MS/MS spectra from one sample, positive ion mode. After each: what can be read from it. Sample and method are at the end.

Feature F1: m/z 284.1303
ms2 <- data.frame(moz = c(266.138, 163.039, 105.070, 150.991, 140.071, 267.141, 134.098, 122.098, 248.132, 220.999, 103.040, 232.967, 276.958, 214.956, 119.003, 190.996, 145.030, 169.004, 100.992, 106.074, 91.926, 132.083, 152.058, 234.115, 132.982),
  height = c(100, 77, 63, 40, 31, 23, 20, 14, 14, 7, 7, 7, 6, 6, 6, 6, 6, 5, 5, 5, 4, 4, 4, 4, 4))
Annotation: Low-mass fragments fit 105.070 C8H9+, 103.040 C4H7O3+. Observed at 1.6 min.

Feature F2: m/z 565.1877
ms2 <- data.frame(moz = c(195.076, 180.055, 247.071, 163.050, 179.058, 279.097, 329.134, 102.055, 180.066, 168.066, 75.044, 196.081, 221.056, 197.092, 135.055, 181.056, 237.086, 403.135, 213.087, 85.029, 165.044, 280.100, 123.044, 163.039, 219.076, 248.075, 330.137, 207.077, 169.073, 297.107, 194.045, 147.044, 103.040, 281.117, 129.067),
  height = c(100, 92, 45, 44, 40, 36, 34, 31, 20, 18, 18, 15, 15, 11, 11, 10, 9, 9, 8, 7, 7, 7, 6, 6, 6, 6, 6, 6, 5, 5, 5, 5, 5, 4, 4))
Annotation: Ion formula probably C22H33N2O15+. Another ion of the same compound would help confirm this. Observed at 1.8 min.
Fragment ions: 75.044 C3H7O2+; 85.029 C4H5O2+; 102.055 C4H8NO2+; 103.040 C4H7O3+; 123.044 C7H7O2+; 135.055 C7H7N2O+; 147.044 C9H7O2+; 163.039 C9H7O3+; 163.050 C8H7N2O2+; 168.066 C8H10NO3+; 179.058 C9H9NO3+•; 180.066 C9H10NO3+; 194.045 C9H8NO4+; 195.076 C9H11N2O3+; 197.092 C9H13N2O3+; 207.077 C10H11N2O3+; 213.087 C9H13N2O4+; 219.076 C11H11N2O3+; 221.056 C10H9N2O4+; 237.086 C11H13N2O4+; 247.071 C12H11N2O4+; 279.097 C13H15N2O5+; 281.117 C18H17O3+; 297.107 C13H17N2O6+; 329.134 C14H21N2O7+; 403.135 C16H23N2O10+

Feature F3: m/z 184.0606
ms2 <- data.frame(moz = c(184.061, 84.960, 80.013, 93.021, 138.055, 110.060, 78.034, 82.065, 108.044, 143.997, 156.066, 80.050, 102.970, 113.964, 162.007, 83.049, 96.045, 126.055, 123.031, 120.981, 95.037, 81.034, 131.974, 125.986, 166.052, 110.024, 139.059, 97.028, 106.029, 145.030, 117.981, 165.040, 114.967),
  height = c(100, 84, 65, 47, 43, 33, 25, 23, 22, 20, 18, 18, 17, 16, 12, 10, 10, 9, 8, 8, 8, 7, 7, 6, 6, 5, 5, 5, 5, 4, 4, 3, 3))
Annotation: Ion C8H10NO4+, likely [M+H]+ of C8H9NO4; structure open. Observed at 1.8 min.
Fragment ions: 78.034 C5H4N+; 80.013 C4H2NO+; 80.050 C5H6N+; 81.034 C5H5O+; 82.065 C5H8N+; 83.049 C5H7O+; 93.021 C5H3NO+•; 96.045 C5H6NO+; 97.028 C5H5O2+; 106.029 C6H4NO+; 108.044 C6H6NO+; 110.024 C5H4NO2+; 110.060 C6H8NO+; 126.055 C6H8NO2+; 138.055 C7H8NO2+; 156.066 C7H10NO3+; 184.061 precursor
Candidates for C8H9NO4 [M+H]+, with the chance of each: 3,6-dimethoxypyridine-2-carboxylic acid, COc1ccc(OC)c(C(=O)O)n1 (10%); 5,6-dimethoxypyridine-2-carboxylic acid, COc1ccc(C(=O)O)nc1OC (3%); not listed (87%)

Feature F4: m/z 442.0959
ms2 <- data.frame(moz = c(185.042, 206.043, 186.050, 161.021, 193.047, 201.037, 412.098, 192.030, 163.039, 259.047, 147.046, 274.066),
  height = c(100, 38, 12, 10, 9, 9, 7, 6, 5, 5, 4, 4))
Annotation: Tentative formulas, best first: C14H24N3O9S2+ (score 0.08, explains 97%). Observed at 1.8 min.

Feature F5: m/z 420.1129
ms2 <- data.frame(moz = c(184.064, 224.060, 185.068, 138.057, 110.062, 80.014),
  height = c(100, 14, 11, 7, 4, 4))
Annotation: Not annotated. Observed at 1.8 min.

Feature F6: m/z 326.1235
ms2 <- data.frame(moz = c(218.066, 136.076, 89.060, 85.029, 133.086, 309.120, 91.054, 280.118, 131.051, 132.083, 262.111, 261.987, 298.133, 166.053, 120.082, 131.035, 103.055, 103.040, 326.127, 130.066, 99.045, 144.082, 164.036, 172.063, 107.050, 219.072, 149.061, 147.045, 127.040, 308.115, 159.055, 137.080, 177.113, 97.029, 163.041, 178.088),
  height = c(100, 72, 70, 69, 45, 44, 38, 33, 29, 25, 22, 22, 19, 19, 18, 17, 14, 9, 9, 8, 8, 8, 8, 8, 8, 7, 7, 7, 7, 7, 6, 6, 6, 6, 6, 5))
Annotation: Ion C15H20NO7+, likely [M+H]+ of C15H19NO7; structure open. Class: Carboxylic acids and derivatives. Observed at 1.8 min.
Fragment ions: 85.029 C4H5O2+; 89.060 C4H9O2+; 91.054 C7H7+; 97.029 C5H5O2+; 99.045 C5H7O2+; 103.040 C4H7O3+; 103.055 C8H7+; 107.050 C7H7O+; 133.086 C6H13O3+; 136.076 C8H10NO+; 218.066 C8H12NO6+; 280.118 C14H18NO5+; 309.120 C15H19NO6+•; 326.127 precursor
Candidates, with the chance of each: O=C(O)C(Cc1ccccc1)N=CC1(O)OCC(O)C(O)C1O as [M+H]+ (21%); O=C(O)C(Cc1ccccc1)NCC(O)C(O)C(O)C(O)C(=O)O as [M+H-H2O]+ (17%); not listed (62%)

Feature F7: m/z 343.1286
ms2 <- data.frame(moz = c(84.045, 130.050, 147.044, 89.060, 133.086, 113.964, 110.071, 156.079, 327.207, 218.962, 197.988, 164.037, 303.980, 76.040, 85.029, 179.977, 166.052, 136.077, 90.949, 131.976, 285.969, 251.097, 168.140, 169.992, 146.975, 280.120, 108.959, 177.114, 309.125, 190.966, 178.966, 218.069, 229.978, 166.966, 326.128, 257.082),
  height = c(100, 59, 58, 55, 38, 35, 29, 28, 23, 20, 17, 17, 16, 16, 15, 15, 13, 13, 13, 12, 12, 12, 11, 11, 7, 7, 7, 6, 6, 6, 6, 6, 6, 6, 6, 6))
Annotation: Low-mass fragments fit 130.050 C5H8NO3+, 89.060 C4H9O2+, 85.029 C4H5O2+, 84.045 C4H6NO+, 76.040 C2H6NO2+. Often a marker: 89.060 (polyethylene glycol unit), 84.045 (glutamate or glutamine fragment); isomers are possible. Observed at 1.9 min.

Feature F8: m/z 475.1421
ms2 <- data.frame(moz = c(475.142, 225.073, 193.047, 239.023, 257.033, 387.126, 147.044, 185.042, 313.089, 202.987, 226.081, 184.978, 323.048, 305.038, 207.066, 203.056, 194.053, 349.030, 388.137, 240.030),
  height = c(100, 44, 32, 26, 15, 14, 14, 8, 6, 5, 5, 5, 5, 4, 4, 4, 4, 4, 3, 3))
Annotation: Ion formula probably C18H28NaO13+. Observed at 1.9 min.
Fragment ions: 147.044 C9H7O2+; 185.042 C6H10NaO5+; 193.047 C8H10NaO4+; 203.056 C8H11O6+; 207.066 C11H11O4+; 225.073 C9H14NaO5+; 313.089 C12H18NaO8+; 475.142 precursor

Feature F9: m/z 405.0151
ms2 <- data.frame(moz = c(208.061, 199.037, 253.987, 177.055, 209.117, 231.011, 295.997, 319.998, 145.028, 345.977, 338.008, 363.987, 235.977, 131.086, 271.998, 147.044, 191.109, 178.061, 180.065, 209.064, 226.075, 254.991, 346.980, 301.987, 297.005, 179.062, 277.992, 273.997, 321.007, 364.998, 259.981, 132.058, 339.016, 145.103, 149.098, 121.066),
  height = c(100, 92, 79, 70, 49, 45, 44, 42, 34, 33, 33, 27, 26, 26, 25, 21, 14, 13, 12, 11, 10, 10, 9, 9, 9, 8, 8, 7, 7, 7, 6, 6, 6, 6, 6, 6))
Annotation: Reads as calcium adduct ion (CaC11H15N3O9S+). Observed at 1.9 min.

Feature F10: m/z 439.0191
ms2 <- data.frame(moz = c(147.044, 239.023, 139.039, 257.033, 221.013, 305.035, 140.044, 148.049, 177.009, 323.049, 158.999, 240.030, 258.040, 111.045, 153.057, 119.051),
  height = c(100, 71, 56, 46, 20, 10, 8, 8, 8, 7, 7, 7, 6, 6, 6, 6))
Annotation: Tentative formulas, best first: C11H17N2NaO11PS+ (score 0.20, explains 98%). Observed at 1.9 min.

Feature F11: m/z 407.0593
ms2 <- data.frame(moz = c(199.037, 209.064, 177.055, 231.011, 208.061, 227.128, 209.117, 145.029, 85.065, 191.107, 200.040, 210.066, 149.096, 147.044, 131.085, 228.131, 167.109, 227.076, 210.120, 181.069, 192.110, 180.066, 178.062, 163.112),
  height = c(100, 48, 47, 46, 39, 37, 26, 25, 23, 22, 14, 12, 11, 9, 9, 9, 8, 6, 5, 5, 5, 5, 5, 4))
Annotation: [M+Na]+ of C16H16O11; a weak lead is 2-Feruloylhydroxycitric acid, COc1cc(C=CC(=O)OC(C(=O)O)C(O)(CC(=O)O)C(=O)O)ccc1O or something close to it. Observed at 1.9 min.
Fragment ions: 85.065 C5H9O+; 131.085 C10H11+; 145.029 C9H5O2+; 147.044 C9H7O2+; 149.096 C10H13O+; 177.055 C10H9O3+; 191.107 C12H15O2+; 199.037 C10H8NaO3+; 231.011 C6H8NaO8+
Candidates for C16H16O11 [M+Na]+, with the chance of each: 2-Feruloylhydroxycitric acid, COc1cc(C=CC(=O)OC(C(=O)O)C(O)(CC(=O)O)C(=O)O)ccc1O (38%); not listed (62%)

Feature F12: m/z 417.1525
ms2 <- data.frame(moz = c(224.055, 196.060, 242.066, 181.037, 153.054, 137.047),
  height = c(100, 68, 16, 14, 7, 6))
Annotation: Tentative formulas, best first: C17H25N2O10+ (score 0.09, explains 100%). Observed at 2.0 min.

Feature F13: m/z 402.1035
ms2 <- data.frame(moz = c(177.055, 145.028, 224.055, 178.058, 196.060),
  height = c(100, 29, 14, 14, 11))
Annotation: Ion C16H20NO11+, likely [M+NH4]+ of C16H16O11; structure open. Observed at 2.1 min.
Fragment ions: 145.028 C9H5O2+; 177.055 C10H9O3+; 196.060 C9H10NO4+; 224.055 C10H10NO5+
Candidates for C16H16O11 [M+NH4]+, with the chance of each: 2-Feruloylhydroxycitric acid, COc1cc(C=CC(=O)OC(C(=O)O)C(O)(CC(=O)O)C(=O)O)ccc1O (30%); not listed (70%)

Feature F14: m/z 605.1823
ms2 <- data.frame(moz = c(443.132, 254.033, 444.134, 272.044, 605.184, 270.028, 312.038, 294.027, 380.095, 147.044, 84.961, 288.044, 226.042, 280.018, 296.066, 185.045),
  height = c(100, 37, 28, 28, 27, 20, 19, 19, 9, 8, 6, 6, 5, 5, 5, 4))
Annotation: Ion C27H34NaO14+, likely [M+Na]+ of C27H34O14; structure open. Observed at 2.1 min.
Fragment ions: 147.044 C9H7O2+; 185.045 C8H9O5+; 443.132 C21H24NaO9+; 605.184 precursor

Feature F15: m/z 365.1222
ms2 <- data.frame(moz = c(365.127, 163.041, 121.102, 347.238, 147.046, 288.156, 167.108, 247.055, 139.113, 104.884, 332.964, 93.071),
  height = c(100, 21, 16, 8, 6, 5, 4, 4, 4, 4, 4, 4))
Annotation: Low-mass fragments fit 121.102 C9H13+, 93.071 C7H9+. Observed at 2.3 min.

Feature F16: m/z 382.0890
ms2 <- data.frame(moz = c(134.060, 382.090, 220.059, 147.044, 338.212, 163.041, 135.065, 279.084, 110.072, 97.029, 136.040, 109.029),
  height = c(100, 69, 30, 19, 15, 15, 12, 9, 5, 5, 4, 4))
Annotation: Tentative formulas, best first: C16H20N3O4S2+ (score 0.57, explains 93%); C15H16N3O9+ (score 0.21, explains 93%); C18H17NNaO7+ (score 0.08, explains 90%). If right, neutral C16H19N3O4S2, [M+H]+. If C16H20N3O4S2+: peaks explained: 147.044 C9H7O2+, 136.040 C7H6NO2+, 134.060 C8H8NO+, 110.072 C5H8N3+, 109.029 C6H5O2+, 97.029 C5H5O2+. Observed at 2.3 min.

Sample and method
Source: Zea mays
Instrument: Q-Exactive
Preparation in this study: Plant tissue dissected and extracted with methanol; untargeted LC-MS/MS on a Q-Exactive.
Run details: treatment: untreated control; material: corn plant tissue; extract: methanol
Title: Corn-Bacillus Interaction V
